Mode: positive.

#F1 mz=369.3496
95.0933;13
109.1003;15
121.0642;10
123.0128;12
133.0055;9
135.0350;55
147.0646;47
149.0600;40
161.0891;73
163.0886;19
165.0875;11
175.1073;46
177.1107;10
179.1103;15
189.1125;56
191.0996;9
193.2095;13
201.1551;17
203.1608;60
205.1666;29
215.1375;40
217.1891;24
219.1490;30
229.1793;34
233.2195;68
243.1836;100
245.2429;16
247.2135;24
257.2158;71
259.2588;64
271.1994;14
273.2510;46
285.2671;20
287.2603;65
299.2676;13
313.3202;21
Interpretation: Composition C27H45+; not identified further. This scan alone may not settle the call. Much of the strong signal is not assigned to this ion. Eluted at 30.0 min.

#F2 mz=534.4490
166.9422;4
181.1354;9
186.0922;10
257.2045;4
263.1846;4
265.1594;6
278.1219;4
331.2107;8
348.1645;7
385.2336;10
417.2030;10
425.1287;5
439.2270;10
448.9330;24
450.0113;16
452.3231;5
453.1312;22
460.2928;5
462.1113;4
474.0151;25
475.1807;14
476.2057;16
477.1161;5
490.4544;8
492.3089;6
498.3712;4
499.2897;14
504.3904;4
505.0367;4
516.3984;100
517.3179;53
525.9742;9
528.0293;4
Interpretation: Ion formula probably C33H60NO4+. This scan alone may not settle the call. Much of the strong signal is not assigned to this ion. Eluted at 29.6 min.

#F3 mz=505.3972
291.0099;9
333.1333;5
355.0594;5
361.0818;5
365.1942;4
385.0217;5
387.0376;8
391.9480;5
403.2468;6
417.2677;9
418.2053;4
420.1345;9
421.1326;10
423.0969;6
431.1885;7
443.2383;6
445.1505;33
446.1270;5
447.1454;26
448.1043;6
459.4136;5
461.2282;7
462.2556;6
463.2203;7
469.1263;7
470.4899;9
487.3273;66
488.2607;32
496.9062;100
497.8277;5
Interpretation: Ion formula probably C30H53N2O4+. This scan alone may not settle the call. Much of the strong signal is not assigned to this ion. Eluted at 29.7 min.

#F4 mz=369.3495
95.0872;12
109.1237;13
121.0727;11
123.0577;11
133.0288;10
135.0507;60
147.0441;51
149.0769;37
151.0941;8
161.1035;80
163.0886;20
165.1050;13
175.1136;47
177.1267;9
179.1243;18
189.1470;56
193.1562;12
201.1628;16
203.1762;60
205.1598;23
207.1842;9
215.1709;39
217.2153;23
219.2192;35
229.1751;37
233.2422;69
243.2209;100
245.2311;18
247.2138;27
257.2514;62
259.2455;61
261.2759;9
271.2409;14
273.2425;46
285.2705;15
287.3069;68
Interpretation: Ion formula probably C27H45+. This scan alone may not settle the call. Much of the strong signal is not assigned to this ion. Eluted at 29.5 min.

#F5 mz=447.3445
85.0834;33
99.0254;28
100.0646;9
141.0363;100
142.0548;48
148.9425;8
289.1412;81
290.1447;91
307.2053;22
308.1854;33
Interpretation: Ion formula probably C28H47O4+. This scan alone may not settle the call. Much of the strong signal is not assigned to this ion. Eluted at 30.4 min.

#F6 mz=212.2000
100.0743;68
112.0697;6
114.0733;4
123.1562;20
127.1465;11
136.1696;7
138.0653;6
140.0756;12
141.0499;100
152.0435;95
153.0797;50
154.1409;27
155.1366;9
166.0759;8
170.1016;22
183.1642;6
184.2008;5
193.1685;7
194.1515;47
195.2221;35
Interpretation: Ion formula probably C13H26NO+. This scan alone may not settle the call. Much of the strong signal is not assigned to this ion. Eluted at 30.4 min.

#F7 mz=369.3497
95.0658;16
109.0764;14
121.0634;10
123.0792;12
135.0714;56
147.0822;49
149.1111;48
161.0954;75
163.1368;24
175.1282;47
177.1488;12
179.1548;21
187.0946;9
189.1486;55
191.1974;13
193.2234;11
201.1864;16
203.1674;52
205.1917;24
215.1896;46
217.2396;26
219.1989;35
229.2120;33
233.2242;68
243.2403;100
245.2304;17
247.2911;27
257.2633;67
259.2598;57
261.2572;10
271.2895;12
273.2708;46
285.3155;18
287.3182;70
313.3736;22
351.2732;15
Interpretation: Composition C27H45+; not identified further. This scan alone may not settle the call. Much of the strong signal is not assigned to this ion. Eluted at 30.4 min.

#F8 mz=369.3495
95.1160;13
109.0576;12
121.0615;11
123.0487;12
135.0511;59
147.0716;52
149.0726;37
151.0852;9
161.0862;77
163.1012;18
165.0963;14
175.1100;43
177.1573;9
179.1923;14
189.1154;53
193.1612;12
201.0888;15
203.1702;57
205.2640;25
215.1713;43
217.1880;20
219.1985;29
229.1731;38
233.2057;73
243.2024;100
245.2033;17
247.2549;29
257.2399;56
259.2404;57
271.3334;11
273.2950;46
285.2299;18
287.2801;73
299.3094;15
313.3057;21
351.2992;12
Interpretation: Ion formula probably C27H45+. This scan alone may not settle the call. Much of the strong signal is not assigned to this ion. Eluted at 30.2 min.

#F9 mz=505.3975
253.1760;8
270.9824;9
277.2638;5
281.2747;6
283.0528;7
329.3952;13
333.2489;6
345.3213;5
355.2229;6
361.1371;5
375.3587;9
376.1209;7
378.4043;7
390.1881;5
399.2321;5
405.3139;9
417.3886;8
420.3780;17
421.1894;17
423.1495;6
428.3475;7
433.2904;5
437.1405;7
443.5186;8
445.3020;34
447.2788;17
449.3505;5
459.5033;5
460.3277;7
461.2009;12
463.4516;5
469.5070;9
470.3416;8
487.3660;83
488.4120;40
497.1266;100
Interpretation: Ion formula probably C30H53N2O4+. This scan alone may not settle the call. Eluted at 30.0 min.

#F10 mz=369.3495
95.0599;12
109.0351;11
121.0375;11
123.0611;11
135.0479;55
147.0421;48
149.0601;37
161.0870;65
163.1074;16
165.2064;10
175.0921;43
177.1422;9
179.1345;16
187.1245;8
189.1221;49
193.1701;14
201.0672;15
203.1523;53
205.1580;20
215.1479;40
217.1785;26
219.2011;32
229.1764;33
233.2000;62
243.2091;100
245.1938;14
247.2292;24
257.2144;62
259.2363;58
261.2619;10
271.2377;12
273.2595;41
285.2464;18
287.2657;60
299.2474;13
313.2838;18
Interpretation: Ion formula probably C27H45+. Much of the strong signal is not assigned to this ion. Eluted at 29.7 min.

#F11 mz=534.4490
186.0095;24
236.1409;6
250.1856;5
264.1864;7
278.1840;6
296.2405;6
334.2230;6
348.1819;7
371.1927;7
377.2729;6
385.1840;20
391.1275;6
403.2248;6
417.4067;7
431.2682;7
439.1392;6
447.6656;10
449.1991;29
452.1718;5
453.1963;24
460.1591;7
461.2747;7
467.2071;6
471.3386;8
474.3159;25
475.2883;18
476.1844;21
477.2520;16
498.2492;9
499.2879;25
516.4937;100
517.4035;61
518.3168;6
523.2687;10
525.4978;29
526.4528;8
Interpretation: Ion formula probably C33H60NO4+. This scan alone may not settle the call. Much of the strong signal is not assigned to this ion. Eluted at 30.1 min.

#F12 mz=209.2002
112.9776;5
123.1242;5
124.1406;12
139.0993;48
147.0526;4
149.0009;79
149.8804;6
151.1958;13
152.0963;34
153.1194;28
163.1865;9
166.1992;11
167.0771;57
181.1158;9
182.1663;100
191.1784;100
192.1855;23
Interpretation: Composition C13H25N2+; not identified further. This scan alone may not settle the call. Much of the strong signal is not assigned to this ion. Eluted at 29.9 min.

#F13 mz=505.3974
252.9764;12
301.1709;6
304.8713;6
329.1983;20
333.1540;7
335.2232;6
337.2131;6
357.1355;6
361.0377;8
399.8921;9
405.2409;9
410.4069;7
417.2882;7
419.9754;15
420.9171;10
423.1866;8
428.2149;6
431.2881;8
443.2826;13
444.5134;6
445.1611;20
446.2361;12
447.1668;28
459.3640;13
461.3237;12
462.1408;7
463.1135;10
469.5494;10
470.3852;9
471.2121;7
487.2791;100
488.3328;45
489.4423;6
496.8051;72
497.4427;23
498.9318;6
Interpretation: Ion formula probably C30H53N2O4+. This scan alone may not settle the call. Much of the strong signal is not assigned to this ion. Eluted at 30.3 min.

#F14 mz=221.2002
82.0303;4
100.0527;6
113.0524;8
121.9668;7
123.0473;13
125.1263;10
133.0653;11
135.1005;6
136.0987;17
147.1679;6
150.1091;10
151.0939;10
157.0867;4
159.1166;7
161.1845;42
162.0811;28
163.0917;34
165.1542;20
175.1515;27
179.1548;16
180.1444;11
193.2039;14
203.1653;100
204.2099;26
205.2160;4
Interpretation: Mass differences fit C3H6 to 179.1548. Ion formula probably C14H25N2+. Much of the strong signal is not assigned to this ion. Eluted at 29.5 min.

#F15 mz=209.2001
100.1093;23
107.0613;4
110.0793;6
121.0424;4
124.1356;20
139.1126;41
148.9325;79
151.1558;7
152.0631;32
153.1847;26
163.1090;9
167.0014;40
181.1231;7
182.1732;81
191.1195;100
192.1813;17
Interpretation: Composition C13H25N2+; not identified further. This scan alone may not settle the call. Much of the strong signal is not assigned to this ion. Eluted at 29.6 min.

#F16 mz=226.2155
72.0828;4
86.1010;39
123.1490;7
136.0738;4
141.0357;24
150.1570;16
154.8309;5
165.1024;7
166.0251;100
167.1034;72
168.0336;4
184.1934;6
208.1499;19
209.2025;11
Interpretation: Ion formula probably C14H28NO+. This spectrum alone may not be enough to confirm it. Much of the strong signal is not assigned to this ion. Eluted at 30.4 min.

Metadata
Species: Homo sapiens
MS platform: LTQ Velos ETD
Study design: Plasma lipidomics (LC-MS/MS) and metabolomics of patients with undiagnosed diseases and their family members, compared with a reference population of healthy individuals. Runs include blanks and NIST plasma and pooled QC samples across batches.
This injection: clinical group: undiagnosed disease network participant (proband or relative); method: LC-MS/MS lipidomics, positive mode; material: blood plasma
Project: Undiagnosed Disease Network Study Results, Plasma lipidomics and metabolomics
